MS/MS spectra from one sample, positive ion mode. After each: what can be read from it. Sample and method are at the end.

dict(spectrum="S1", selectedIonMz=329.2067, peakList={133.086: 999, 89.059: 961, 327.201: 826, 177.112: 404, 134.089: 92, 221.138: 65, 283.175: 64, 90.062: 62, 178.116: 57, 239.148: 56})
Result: Fragments with one fitting formula: 133.086 C6H13O3+, 89.059 C4H9O2+. Commonly read as 133.086 (polyethylene glycol unit), 89.059 (polyethylene glycol unit), though other structures fit. It comes off at 2.4 min.

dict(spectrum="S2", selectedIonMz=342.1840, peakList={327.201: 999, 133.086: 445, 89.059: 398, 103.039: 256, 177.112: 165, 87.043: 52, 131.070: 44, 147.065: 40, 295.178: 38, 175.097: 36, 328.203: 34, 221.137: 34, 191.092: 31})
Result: Likely magnesium adduct ion: MgC18H28N3S+. Confidence 0.64. It comes off at 2.4 min.

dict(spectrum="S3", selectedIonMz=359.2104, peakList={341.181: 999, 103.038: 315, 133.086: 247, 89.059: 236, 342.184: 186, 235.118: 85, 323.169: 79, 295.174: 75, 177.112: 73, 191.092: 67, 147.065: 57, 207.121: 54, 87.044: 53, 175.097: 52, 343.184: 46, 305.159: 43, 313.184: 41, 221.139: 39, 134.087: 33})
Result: Likely magnesium adduct ion: MgC17H35O4S+. Confidence 0.81. It comes off at 2.4 min.

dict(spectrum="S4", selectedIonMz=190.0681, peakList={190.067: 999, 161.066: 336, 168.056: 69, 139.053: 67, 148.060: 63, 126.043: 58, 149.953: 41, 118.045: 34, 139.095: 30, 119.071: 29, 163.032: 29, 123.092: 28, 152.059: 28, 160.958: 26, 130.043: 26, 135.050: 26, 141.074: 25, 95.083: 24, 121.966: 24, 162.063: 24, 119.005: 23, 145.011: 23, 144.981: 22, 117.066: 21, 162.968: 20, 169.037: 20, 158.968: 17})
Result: Fragments with one fitting formula: 148.060 C5H10NO4+, 117.066 C4H9N2O2+. It comes off at 2.4 min.

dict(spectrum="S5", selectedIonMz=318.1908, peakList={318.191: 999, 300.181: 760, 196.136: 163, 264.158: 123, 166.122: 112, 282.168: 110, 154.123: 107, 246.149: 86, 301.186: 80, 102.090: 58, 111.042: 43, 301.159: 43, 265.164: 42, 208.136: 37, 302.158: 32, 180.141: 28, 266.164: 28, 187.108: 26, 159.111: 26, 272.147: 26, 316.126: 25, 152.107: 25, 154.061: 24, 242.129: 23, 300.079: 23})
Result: C15H28NO6+; most likely C15H27NO6 as [M+H]+. No structure assigned. This scan alone may not settle the call. Confidence 0.72. It comes off at 2.4 min.
Annotated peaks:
  102.090 C5H12NO+
  154.123 C9H16NO+
  166.122 C10H16NO+
  246.149 C15H20NO2+ (H8O4 lost)
  264.158 C15H22NO3+ (3 H2O lost)
  300.181 C15H26NO5+ (H2O lost)
  318.191 C15H28NO6+ precursor

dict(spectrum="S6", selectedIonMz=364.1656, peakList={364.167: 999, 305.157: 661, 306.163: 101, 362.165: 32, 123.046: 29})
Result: Ion formula probably C21H22N3O3+. It comes off at 2.4 min.

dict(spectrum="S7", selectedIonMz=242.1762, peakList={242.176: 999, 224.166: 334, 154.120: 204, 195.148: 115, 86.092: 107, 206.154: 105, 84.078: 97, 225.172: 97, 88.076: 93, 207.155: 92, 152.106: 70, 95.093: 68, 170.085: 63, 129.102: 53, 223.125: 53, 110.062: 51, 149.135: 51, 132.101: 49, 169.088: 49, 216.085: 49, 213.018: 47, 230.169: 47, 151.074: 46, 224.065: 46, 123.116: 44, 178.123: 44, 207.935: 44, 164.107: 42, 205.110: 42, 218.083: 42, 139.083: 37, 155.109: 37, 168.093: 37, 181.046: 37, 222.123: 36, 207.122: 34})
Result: Neutral losses: H2O to 224.166, 2 H2O to 206.154. Fragments with one fitting formula: 88.076 C4H10NO+. It comes off at 2.5 min.

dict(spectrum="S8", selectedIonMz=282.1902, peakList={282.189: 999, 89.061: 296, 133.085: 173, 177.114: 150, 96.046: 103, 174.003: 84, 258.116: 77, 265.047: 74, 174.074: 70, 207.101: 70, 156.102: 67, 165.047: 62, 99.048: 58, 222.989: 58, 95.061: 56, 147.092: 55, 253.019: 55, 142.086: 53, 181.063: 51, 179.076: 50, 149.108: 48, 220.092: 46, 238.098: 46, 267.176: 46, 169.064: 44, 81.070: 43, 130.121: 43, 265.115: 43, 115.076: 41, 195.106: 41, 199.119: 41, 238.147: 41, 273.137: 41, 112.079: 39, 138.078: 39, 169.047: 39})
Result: Ion formula probably C12H28NO6+. This scan alone may not settle the call. It comes off at 2.5 min.

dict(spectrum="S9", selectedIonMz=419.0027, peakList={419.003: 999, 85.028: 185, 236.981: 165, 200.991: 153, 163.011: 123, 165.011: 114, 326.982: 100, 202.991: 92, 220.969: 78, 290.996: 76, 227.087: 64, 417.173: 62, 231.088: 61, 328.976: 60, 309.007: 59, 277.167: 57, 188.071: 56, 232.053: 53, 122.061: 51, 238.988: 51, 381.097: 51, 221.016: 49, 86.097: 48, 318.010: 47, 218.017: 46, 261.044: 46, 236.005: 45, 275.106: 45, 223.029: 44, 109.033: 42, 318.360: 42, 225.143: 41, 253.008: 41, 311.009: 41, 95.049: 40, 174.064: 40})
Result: Fragments with one fitting formula: 95.049 C6H7O+, 86.097 C5H12N+, 85.028 C4H5O2+. Commonly read as 86.097 (leucine or isoleucine immonium), though other structures fit. It comes off at 2.5 min.

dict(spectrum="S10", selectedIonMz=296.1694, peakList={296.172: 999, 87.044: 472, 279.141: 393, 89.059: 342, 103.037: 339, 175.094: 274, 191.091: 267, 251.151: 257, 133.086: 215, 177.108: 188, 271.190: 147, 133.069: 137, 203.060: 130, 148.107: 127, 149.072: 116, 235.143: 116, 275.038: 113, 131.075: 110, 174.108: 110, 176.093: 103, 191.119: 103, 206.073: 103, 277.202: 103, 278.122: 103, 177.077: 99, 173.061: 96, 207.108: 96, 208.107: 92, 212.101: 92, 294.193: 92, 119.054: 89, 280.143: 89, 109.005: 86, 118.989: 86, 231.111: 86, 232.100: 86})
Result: Ion formula probably C12H26NO7+. This scan alone may not settle the call. It comes off at 2.5 min.

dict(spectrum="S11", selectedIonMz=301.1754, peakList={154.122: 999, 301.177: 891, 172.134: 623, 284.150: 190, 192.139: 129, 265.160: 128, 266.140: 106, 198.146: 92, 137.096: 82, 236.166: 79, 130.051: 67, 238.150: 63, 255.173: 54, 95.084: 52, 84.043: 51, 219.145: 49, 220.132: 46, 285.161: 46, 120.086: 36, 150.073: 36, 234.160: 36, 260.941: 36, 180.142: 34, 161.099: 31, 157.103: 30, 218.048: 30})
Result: Neutral losses: NH3 to 284.150. Fragments with one fitting formula: 154.122 C9H16NO+, 137.096 C9H13O+. It comes off at 2.5 min.

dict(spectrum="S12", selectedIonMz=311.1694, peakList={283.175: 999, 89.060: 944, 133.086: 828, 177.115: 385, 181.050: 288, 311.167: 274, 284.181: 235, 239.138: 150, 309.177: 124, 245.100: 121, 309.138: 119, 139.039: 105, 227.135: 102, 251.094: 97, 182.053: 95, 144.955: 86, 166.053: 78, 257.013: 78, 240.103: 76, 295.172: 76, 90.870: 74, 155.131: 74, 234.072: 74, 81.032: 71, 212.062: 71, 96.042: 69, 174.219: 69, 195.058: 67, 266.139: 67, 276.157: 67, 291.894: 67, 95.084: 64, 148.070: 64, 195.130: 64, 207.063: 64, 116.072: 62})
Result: Tentatively O=COCCOCCOCCOCCOCCOCCO (C13H26O8, [M+H]+). This scan alone may not settle the call. Confidence 0.54. It comes off at 2.5 min.
Annotated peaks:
  81.032 C5H5O+
  89.060 C4H9O2+
  133.086 C6H13O3+
  139.039 C7H7O3+
  283.175 C12H27O7+ (CO lost)
  311.167 C13H27O8+ precursor
Possible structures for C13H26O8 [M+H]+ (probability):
  O=COCCOCCOCCOCCOCCOCCO 0.54
  something else 0.46

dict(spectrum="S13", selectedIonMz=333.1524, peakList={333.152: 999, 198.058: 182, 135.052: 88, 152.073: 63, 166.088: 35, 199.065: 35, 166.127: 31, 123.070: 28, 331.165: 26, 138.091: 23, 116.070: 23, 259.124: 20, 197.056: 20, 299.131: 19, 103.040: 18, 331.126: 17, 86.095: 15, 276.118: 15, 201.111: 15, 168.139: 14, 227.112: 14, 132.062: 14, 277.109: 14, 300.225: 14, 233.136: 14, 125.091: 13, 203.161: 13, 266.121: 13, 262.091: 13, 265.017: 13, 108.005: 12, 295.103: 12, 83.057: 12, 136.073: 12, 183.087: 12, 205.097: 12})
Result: The ion is C13H26NaO8+. Another ion of the same compound would help confirm this. It comes off at 2.5 min.

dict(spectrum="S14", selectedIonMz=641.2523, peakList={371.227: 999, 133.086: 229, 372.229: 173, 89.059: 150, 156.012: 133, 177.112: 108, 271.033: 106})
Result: Fragments with one fitting formula: 133.086 C6H13O3+, 89.059 C4H9O2+. Commonly read as 133.086 (polyethylene glycol unit), 89.059 (polyethylene glycol unit), though other structures fit. It comes off at 2.5 min.

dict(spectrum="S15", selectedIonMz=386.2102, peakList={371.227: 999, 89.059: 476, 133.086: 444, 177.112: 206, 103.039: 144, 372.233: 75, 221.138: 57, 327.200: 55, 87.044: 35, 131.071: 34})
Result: Likely magnesium adduct ion: MgC13H34N2O9+. This scan alone may not settle the call. Confidence 0.73. It comes off at 2.6 min.

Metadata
Species: Homo sapiens
Instrument: maXis impact HD
Sample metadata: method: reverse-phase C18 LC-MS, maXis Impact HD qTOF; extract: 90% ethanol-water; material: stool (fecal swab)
Project: American Gut Phase 1 - Metabolomics
Tags: human, stool, fecal, metabolome
